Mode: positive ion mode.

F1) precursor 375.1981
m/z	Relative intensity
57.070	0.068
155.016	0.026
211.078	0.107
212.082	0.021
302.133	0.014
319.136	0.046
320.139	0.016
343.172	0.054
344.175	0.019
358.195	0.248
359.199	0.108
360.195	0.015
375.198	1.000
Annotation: Precursor loses CH4O to 343.172, C4H8 to 319.136. Main product ions: 343.172 C21H27O2S+, 211.078 C11H15O2S+, 57.070 C4H9+. Likely formula C22H30O3S ([M+H]+, ion C22H31O3S+). Class: Benzene and substituted derivatives. It comes off at 349 s.
Structure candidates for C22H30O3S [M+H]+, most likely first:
  Cc1cc(O)c(C(C)(C)C)cc1S(=O)c1cc(C(C)(C)C)c(O)cc1C 36%
  Cc1cc(S(=O)c2cc(C)c(O)c(C(C)(C)C)c2)cc(C(C)(C)C)c1O 18%
  none of these 46%

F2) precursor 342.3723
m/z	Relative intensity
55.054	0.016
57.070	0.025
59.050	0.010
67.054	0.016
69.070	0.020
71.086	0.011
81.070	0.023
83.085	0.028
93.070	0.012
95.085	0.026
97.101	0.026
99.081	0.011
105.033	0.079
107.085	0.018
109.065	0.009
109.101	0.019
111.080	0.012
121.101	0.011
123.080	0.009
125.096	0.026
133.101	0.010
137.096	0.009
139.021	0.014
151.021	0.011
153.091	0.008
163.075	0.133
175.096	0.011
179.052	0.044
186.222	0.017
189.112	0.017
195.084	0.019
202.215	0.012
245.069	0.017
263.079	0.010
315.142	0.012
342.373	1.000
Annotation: Ion formula probably C22H48NO+. A better scan would help confirm this. It comes off at 351 s.

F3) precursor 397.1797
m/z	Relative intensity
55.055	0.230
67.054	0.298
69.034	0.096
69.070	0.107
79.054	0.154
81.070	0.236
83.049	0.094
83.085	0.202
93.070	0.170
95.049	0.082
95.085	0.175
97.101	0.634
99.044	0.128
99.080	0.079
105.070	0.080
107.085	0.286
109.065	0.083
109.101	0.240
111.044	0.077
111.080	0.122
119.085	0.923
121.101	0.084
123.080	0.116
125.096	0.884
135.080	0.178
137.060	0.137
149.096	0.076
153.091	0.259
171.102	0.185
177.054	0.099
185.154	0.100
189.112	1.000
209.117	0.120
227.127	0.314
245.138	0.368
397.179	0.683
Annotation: Likely formula C22H30O3S ([M+Na]+, ion C22H30NaO3S+). This ion alone may not settle the call. It comes off at 349 s.

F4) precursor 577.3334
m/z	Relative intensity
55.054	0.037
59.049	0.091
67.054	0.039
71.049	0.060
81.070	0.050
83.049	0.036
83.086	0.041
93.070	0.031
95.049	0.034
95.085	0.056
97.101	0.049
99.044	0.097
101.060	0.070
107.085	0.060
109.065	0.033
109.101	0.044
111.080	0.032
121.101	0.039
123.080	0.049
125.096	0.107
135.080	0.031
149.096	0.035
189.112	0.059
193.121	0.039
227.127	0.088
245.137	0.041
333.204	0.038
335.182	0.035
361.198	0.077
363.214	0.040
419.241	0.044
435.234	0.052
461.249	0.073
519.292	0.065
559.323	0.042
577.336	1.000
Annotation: Precursor loses H2O to 559.323. Ion formula probably C30H50NaO9+. It comes off at 352 s.

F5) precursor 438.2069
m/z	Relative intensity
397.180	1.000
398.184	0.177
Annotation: Formula candidates: C29H28NO3+ 0.12. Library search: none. It comes off at 351 s.

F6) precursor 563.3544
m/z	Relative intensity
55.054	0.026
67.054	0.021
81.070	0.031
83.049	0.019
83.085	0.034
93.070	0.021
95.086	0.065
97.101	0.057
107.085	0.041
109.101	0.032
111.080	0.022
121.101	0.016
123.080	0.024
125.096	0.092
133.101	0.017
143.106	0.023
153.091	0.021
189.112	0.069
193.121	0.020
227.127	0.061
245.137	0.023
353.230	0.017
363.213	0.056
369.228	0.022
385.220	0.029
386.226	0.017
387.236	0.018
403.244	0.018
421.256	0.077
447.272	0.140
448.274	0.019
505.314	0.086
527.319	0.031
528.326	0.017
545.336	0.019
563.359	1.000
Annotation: Small ions: 123.080 C8H11O+, 109.101 C8H13+, 107.085 C8H11+, 97.101 C7H13+, 95.086 C7H11+, 83.085 C6H11+, 81.070 C6H9+, 55.054 C4H7+. Formula: undetermined. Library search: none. It comes off at 349 s.

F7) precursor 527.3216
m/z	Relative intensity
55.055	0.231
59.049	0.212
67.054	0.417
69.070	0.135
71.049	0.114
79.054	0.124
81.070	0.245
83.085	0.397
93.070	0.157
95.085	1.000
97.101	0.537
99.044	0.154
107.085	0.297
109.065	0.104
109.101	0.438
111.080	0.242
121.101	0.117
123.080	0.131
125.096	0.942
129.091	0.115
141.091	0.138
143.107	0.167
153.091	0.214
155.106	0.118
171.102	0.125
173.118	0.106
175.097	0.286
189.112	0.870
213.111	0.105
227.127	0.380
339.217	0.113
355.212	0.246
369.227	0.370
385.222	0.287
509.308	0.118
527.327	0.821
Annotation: Formula candidates: C28H47O9+ 0.82; C29H51O4S2+ 0.09. Under C28H47O9+: fragments: 189.112 C9H17O4+, 97.101 C7H13+, 95.085 C7H11+. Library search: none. It comes off at 352 s.

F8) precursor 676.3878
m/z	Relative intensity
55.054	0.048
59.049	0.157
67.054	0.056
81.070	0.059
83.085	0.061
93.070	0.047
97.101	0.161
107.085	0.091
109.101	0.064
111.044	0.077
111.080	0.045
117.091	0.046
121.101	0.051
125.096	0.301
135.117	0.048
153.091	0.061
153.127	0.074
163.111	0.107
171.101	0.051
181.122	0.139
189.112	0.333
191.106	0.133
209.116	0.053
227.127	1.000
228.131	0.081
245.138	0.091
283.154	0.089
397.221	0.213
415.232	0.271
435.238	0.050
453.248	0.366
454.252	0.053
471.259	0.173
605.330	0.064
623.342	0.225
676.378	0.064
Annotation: Small ions: 163.111 C11H15O+, 153.127 C10H17O+, 111.044 C6H7O2+, 109.101 C8H13+, 107.085 C8H11+, 97.101 C7H13+, 83.085 C6H11+, 59.049 C3H7O+. Formula candidates: C33H58NO13+ 0.23. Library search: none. It comes off at 350 s.

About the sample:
Source given for the study: built environment
Instrument: Q Exactive
Material: plastic surface swab
Method: C18 positive ESI Q Exactive Plus
Surface location: buildingMap
Setting: research building
Extract: 50% ethanol
Project: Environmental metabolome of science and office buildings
